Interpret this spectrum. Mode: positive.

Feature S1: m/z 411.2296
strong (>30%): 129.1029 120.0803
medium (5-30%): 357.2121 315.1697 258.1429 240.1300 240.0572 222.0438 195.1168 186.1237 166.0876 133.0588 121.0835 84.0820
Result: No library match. No confident formula. Low-mass fragments fit 129.1029 C6H13N2O+, 120.0803 C8H10N+. Possible markers: 120.0803 (phenylalanine immonium). Retention 30 s.

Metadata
Source given for the study: food metagenome
Mass spectrometer: maXis
Study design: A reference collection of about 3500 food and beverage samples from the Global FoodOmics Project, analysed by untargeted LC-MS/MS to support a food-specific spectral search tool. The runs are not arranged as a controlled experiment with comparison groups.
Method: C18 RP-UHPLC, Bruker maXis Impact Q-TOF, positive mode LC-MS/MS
Extract: ethanol
Material: food and beverage
Data set: Global Foodomics dataset 3500
